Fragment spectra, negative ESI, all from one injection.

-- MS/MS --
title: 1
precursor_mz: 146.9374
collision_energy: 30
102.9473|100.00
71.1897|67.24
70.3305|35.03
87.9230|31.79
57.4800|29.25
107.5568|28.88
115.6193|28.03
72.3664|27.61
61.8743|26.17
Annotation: Likely iron adduct ion: FeC2H3O4-. (p = 0.96). Retention time: 456 s.

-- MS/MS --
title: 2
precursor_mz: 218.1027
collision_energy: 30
188.0910|100.00 C8H14NO4- (CH2O lost)
144.1022|35.72 C7H14NO2- (C2H2O3 lost)
142.0856|29.09 C7H12NO2- (C2H4O3 lost)
130.0858|27.77 C6H12NO2- (C3H4O3 lost)
112.9840|27.21
87.0051|19.38
114.0910|10.68 C6H12NO-
68.9943|10.66
200.0195|10.33
86.0085|9.34
Annotation: Likely formula C9H17NO5 ([M-H]-, ion C9H16NO5-). (p = 0.86). Retention time: 404 s.

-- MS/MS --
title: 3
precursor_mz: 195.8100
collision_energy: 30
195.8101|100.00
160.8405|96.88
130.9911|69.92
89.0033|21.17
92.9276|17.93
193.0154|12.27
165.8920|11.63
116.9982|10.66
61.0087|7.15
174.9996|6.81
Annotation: Likely inorganic or metal-containing ion. This scan alone may not settle the call. (p = 0.78) The spectrum may be mixed. Retention time: 439 s.

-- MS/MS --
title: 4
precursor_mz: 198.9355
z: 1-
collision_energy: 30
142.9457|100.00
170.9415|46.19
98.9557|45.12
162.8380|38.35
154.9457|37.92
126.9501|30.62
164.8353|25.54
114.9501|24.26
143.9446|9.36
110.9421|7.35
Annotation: Likely inorganic or metal-containing ion. (p = 0.80). Retention time: 426 s.

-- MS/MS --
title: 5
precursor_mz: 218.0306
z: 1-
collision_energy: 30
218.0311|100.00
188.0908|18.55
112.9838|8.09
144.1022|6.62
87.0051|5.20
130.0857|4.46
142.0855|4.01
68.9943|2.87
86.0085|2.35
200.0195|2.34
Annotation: Losses from the precursor: H2O to 200.0195. Retention time: 403 s.

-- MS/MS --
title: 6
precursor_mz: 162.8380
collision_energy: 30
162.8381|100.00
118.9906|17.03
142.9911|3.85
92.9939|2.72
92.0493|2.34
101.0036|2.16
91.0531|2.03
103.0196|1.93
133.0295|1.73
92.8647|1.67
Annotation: Not annotated. Retention time: 403 s.

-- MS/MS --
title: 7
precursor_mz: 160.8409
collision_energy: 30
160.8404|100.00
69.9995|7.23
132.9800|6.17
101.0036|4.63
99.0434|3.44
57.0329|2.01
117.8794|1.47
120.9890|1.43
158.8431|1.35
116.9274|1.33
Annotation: Likely inorganic or metal-containing ion. This scan alone may not settle the call. (p = 0.78). Retention time: 404 s.

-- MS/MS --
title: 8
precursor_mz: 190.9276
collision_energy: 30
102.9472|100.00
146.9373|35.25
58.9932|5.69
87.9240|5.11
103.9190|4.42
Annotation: Likely inorganic or metal-containing ion. (p = 0.80). Retention time: 450 s.

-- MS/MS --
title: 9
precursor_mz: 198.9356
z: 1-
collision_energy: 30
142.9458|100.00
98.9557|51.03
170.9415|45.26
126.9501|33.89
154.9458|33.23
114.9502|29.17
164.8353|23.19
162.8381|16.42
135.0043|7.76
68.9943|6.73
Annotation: Likely inorganic or metal-containing ion. (p = 0.80). Retention time: 457 s.

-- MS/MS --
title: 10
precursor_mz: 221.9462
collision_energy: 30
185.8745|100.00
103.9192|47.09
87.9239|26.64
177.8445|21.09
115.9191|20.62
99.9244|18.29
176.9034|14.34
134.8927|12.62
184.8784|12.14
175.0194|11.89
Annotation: Likely inorganic or metal-containing ion. (p = 0.80). Retention time: 429 s.

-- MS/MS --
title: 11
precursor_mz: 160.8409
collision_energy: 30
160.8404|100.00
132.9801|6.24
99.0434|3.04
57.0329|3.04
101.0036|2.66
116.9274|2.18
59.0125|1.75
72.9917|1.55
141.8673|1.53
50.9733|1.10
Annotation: Likely inorganic or metal-containing ion. This scan alone may not settle the call. (p = 0.78). Retention time: 435 s.

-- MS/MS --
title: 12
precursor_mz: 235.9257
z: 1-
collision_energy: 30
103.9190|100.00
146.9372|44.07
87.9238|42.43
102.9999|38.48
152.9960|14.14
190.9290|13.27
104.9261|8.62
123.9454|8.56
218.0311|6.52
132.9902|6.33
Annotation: Likely inorganic or metal-containing ion. (p = 0.80). Retention time: 424 s.

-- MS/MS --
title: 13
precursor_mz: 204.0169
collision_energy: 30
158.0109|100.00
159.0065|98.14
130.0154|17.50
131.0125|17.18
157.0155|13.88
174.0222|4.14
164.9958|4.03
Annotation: Losses from the precursor: CH2O2 to 158.0109, C2H2O3 to 130.0154. Retention time: 442 s.

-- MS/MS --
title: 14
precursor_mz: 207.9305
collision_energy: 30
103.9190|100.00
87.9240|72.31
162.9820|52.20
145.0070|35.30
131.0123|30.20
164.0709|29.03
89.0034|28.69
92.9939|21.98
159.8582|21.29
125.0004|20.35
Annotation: Likely inorganic or metal-containing ion. (p = 0.80). Retention time: 440 s.

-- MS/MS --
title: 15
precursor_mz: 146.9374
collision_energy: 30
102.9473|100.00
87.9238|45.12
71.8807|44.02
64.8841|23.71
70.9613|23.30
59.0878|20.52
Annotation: Likely inorganic or metal-containing ion. (p = 0.80). Retention time: 435 s.

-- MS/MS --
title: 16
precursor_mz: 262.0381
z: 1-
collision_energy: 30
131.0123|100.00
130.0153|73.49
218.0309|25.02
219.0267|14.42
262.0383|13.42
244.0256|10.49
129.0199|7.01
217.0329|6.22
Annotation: Likely metal adduct ion. (p = 0.60). Retention time: 450 s.

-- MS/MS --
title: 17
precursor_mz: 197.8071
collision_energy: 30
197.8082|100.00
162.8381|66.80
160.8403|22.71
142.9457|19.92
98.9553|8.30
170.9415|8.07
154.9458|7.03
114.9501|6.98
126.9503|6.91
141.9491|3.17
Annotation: Likely inorganic or metal-containing ion. (p = 0.80). Retention time: 407 s.

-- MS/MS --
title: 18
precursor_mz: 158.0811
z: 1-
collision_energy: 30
158.0806|100.00 C7H12NO3- (precursor)
130.9824|61.87
115.0752|51.51 C6H11O2- (HNCO lost)
130.0165|44.36
97.0646|28.03 C6H9O- (CH3NO2 lost)
114.0910|19.13 C6H12NO- (CO2 lost)
113.0590|16.20 C6H9O2- (CH3NO lost)
102.9869|8.08
141.0551|7.75 C7H9O3- (NH3 lost)
101.0036|6.05
Annotation: Likely formula C7H13NO3 ([M-H]-, ion C7H12NO3-). (p = 0.74). Retention time: 422 s.
Chance of each structure for C7H13NO3 [M-H]-: 7-amino-7-oxoheptanoic acid, NC(=O)CCCCCC(=O)O (11%) | none of these (89%)

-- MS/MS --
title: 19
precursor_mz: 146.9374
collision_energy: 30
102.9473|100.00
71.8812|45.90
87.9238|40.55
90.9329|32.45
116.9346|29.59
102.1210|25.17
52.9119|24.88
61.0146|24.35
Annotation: Likely inorganic or metal-containing ion. (p = 0.65). Retention time: 404 s.

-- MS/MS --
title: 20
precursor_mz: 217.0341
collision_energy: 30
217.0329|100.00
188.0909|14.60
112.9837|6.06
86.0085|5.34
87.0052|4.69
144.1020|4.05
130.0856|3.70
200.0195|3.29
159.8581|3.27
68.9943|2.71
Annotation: Unknown. Retention time: 412 s.

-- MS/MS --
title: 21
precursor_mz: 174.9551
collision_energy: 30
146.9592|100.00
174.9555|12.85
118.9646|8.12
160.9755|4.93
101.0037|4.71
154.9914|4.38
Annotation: Likely inorganic or metal-containing ion. This scan alone may not settle the call. (p = 0.78). Retention time: 440 s.

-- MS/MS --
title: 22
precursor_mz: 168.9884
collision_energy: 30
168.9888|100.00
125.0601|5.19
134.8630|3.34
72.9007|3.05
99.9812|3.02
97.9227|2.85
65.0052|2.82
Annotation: Likely inorganic or metal-containing ion. (p = 0.65). Retention time: 455 s.

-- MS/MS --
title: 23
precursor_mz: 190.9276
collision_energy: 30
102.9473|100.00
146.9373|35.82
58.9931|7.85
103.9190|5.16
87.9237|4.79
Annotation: Likely inorganic or metal-containing ion. (p = 0.80). Retention time: 429 s.

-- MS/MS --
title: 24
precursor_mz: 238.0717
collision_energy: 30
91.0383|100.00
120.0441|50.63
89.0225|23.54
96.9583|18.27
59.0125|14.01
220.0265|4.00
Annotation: Candidate ion formulas, none certain: C11H12NO5-, score 0.92. The first would be C11H13NO5 as [M-H]-. Assuming C11H12NO5-: fragment formulas: 120.0441 C7H6NO-, 91.0383 C3H7O3-, 59.0125 C2H3O2-. Retention time: 438 s.

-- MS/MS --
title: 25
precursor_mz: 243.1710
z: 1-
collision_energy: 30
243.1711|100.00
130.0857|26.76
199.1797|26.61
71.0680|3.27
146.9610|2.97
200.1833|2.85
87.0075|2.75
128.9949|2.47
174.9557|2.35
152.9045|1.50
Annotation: Losses from the precursor: CO2 to 199.1797. Candidate ion formulas, none certain: C12H23N2O3-, score 0.77. The first would be C12H24N2O3 as [M-H]-. Assuming C12H23N2O3-: assigned ions: 199.1797 C11H23N2O-, 130.0857 C6H12NO2-, 87.0075 C3H3O3-. Retention time: 404 s.

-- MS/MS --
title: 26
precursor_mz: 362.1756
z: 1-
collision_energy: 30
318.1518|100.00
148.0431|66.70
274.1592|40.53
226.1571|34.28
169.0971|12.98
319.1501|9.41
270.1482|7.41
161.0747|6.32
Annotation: Likely formula C15H29N3O5S ([M-H]-, ion C15H28N3O5S-). Retention time: 425 s.

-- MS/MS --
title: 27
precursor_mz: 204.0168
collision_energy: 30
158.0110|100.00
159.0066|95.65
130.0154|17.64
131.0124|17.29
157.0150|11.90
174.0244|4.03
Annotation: Losses from the precursor: CH2O2 to 158.0110, C2H2O3 to 130.0154. Retention time: 411 s.

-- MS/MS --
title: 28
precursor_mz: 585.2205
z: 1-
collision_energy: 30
128.0345|100.00 C5H6NO3-
275.1050|78.81 C19H15O2-
127.0495|20.68 C5H7N2O2-
291.0999|6.85 C19H15O3-
276.1073|6.59
239.0660|6.21 C10H11N2O5-
185.0550|5.44 C7H9N2O4-
585.2252|4.31
164.0709|4.08 C9H10NO2-
Annotation: Likely formula C28H34N4O10 ([M-H]-, ion C28H33N4O10-). (p = 0.89). Retention time: 435 s.

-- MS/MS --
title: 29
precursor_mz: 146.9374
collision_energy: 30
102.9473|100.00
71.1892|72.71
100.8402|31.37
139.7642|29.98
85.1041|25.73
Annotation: Likely inorganic or metal-containing ion. This scan alone may not settle the call. (p = 0.78). Retention time: 446 s.

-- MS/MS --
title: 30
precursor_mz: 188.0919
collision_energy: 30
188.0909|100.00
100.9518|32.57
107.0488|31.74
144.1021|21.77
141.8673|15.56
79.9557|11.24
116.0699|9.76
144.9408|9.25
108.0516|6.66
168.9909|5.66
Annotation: Likely formula C8H15NO4 ([M-H]-, ion C8H14NO4-). Retention time: 402 s.

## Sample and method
Species: Homo sapiens
Mass spectrometer: Agilent 6545 QTOF
This injection: strain: MDA-MB-231; material: breast cancer cells; extract: 80% methanol; genotype: KDM2B knockdown (shKDM2B); chromatography: Reversed phase; Agilent InfityLab Poroshell 120 SB-C18 (100 x 2.1mm, 2.7um)
Data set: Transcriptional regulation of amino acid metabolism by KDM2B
